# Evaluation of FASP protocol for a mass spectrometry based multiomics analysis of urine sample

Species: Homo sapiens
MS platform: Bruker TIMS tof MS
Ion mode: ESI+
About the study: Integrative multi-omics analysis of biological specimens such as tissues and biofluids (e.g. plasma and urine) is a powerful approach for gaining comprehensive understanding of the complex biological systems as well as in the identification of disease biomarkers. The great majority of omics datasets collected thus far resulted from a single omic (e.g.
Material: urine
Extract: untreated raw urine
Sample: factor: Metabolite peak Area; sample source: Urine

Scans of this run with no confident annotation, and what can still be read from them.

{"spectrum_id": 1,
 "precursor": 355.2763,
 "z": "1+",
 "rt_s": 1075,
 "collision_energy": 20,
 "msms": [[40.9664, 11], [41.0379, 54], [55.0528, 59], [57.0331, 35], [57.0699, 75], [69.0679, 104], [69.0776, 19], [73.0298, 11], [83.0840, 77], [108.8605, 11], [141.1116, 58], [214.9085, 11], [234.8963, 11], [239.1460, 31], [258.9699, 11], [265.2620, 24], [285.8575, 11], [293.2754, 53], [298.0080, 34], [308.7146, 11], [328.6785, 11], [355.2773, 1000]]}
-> By mass alone: 83.0840 C6H11+, 73.0298 C3H5O2+, 69.0679 C5H9+, 57.0699 C4H9+, 57.0331 C3H5O+, 55.0528 C4H7+, 41.0379 C3H5+. Tentative formulas, best first: C20H39N2OS+, score 0.15. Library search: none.

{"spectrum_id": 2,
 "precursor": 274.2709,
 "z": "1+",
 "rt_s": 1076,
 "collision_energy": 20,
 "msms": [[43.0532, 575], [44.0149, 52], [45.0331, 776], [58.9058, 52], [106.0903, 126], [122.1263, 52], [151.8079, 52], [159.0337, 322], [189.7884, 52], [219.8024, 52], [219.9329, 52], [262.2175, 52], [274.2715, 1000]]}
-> Ion formula C16H36NO2+; adduct and structure open. A better scan would help confirm this.
Assigned peaks: 43.0532 C3H7+; 45.0331 C2H5O+; 274.2715 precursor

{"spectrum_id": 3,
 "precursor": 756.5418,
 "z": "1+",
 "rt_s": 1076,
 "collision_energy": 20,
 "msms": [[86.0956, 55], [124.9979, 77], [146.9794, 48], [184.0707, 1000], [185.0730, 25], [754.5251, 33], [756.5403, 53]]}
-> C42H79NO8P+; most likely C42H78NO8P as [M+H]+. No structure assigned. A better scan would help confirm this.
Assigned peaks: 86.0956 C5H12N+; 124.9979 C2H6O4P+; 184.0707 C5H15NO4P+

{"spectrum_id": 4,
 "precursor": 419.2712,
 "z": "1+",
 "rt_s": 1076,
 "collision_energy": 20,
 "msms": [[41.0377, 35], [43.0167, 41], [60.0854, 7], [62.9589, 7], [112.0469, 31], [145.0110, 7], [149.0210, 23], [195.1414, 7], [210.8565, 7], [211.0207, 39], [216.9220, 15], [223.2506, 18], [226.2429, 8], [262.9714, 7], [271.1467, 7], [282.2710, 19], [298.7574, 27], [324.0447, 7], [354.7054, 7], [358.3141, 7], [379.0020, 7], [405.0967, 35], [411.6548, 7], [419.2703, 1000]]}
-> By mass alone: 43.0167 C2H3O+, 41.0377 C3H5+. No formula scored well. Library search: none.

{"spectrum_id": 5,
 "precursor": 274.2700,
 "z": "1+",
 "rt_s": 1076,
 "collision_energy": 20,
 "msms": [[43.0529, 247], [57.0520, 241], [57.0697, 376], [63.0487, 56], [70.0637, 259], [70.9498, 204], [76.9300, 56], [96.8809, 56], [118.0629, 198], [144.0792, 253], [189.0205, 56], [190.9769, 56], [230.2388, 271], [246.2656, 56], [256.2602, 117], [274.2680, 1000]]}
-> Mass differences fit H2O to 256.2602. By mass alone: 70.0637 C4H8N+, 57.0697 C4H9+, 43.0529 C3H7+. Possible markers: 70.0637 (proline immonium). No formula scored well. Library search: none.

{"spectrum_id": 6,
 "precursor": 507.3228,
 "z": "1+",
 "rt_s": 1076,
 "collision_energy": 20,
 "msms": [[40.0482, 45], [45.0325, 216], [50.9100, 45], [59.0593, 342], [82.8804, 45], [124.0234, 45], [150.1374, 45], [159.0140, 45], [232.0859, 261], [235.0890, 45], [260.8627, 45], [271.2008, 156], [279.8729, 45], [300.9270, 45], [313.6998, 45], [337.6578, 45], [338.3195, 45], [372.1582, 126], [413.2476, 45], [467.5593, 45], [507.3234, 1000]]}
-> By mass alone: 59.0593 C2H7N2+, 45.0325 C2H5O+. No formula scored well. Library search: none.

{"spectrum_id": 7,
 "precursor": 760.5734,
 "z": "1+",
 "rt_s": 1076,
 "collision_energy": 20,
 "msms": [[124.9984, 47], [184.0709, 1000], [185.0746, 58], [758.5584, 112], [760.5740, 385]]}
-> Probably PC 34:2, C42H80NO8P, as [M+H]+. What was isolated is the M+2 isotope of that ion.

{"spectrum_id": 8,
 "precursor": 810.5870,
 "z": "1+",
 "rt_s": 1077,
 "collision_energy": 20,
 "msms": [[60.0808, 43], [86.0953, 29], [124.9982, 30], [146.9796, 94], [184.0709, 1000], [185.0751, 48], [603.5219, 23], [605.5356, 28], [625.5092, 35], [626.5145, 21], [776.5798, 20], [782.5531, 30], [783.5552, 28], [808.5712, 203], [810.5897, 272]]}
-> C46H85NO8P+; most likely C46H84NO8P as [M+H]+. No structure assigned. A better scan would help confirm this.
Assigned peaks: 60.0808 C3H10N+; 184.0709 C5H15NO4P+; 810.5897 precursor
